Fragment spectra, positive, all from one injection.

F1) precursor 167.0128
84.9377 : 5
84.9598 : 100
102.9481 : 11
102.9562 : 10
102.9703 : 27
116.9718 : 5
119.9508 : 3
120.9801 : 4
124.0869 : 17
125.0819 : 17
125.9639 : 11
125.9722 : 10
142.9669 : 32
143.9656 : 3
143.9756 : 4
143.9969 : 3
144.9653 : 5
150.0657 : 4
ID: Reads as inorganic or metal-containing ion. (p = 0.80). Retention time: 488 s.

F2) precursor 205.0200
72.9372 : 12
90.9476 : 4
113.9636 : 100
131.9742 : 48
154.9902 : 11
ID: Reads as inorganic or metal-containing ion. (p = 0.80). Retention time: 488 s.

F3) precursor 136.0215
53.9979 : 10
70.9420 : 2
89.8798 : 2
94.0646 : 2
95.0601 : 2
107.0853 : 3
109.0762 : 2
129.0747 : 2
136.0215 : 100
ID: No confident match or formula. Retention time: 488 s.

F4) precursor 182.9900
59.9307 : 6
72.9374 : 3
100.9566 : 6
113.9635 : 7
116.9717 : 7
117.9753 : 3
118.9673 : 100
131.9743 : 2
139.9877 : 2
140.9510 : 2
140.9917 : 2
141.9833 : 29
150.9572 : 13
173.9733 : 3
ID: Reads as inorganic or metal-containing ion. (p = 0.80). Retention time: 491 s.

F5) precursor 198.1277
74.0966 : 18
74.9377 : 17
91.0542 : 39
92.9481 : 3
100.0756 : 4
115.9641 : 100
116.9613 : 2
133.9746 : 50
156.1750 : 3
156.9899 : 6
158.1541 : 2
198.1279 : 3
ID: Composition C14H16N+; not identified further. Much of the strong signal is not assigned to this ion. Retention time: 494 s.

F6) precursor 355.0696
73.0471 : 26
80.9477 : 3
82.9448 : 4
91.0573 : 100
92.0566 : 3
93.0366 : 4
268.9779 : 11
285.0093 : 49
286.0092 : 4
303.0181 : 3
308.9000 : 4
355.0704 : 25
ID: Reads as siloxane background ion. (p = 0.95). Retention time: 496 s.

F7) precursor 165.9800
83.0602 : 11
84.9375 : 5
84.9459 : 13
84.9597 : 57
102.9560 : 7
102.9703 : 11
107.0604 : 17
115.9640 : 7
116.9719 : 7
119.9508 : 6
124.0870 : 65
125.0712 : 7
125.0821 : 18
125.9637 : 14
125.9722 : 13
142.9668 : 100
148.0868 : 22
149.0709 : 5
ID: Unassigned. Retention time: 496 s.

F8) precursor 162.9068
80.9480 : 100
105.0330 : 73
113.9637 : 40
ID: Reads as inorganic or metal-containing ion. (p = 0.80). Retention time: 496 s.

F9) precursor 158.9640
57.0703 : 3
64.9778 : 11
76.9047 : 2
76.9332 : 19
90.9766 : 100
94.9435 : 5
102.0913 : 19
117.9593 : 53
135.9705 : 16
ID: Reads as inorganic or metal-containing ion. (p = 0.80). Retention time: 497 s.

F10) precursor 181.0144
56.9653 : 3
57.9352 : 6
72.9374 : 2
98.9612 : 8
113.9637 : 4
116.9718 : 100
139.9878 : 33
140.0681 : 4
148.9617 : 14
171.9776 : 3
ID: Reads as inorganic or metal-containing ion. (p = 0.80). Retention time: 500 s.

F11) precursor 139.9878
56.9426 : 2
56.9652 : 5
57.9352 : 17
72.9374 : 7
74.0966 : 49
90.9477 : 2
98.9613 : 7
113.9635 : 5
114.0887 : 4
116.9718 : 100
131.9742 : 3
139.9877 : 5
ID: Reads as inorganic or metal-containing ion. A better scan would help confirm this. (p = 0.78). Retention time: 503 s.

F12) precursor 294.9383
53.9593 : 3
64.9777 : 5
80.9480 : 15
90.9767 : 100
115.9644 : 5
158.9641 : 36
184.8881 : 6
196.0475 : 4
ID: Reads as inorganic or metal-containing ion. (p = 0.80). Retention time: 505 s.

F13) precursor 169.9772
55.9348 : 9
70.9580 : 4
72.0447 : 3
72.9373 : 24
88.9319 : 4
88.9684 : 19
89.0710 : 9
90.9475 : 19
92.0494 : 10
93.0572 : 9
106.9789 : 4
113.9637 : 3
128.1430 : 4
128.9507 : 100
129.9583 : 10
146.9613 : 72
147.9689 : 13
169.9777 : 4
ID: Reads as inorganic or metal-containing ion. (p = 0.80). Retention time: 506 s.

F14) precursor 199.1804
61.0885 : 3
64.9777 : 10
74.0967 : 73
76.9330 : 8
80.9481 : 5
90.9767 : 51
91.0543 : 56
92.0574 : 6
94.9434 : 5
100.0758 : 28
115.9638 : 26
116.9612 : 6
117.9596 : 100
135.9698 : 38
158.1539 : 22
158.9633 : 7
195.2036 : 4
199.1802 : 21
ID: Tentative composition C11H23N2O+. Much of the strong signal is not assigned to this ion. Retention time: 512 s.

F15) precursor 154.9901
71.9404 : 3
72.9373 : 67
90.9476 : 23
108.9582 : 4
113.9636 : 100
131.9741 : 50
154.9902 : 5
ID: Reads as inorganic or metal-containing ion. (p = 0.80). Retention time: 514 s.

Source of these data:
Acquired on: Q Exactive
Study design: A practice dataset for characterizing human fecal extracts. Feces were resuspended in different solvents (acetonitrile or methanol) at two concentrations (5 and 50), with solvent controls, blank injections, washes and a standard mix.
Run type: blank
Study: Fecal characterization test dataset
Keywords: feces
Accession: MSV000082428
